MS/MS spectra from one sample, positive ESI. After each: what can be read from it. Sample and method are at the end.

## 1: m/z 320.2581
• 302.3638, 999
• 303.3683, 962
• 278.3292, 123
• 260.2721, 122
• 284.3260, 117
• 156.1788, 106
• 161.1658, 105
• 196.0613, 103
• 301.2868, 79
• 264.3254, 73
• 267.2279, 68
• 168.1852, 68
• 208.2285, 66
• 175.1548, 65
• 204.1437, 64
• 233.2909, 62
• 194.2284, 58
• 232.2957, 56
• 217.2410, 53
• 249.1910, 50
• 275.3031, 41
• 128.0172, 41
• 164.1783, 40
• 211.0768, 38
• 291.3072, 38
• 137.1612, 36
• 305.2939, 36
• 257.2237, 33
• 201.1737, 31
Tentative composition C20H34NO2+. RT = 1338 s

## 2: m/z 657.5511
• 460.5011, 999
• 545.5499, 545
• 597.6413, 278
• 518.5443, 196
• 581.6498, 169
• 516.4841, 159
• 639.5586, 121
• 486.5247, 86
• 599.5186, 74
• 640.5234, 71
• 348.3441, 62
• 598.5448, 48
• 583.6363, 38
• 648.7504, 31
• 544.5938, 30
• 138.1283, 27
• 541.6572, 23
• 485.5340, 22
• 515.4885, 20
Ranked ion formulas (unconfirmed): C36H73N4O6+ 0.27. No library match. RT = 1335 s

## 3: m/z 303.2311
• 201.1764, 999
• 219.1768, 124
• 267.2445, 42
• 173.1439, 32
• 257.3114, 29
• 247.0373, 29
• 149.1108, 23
Tentative composition C20H31O2+. Another ion of the same compound would help confirm this. Some main peaks are unassigned, so the spectrum may be mixed. RT = 1334 s

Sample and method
Organism or sample type: Mus musculus; MERS coronavirus
Instrument: LTQ Orbitrap Velos
Preparation in this study: MPLEx chloroform/methanol extraction of lung homogenate; lipid (organic) phase analysed by LC-MS/MS on an LTQ Orbitrap Velos, positive mode, HSS T3 column.
Sample metadata: method: lipidomics LC-MS/MS positive mode, LTQ Orbitrap Velos, HSS T3; treatment: icMERS-CoV MA1 infection, 5x10^6 pfu; dose: 5x10^6 pfu; time: day 4; strain: C57BL/6J-hDPP4; material: lung
Study: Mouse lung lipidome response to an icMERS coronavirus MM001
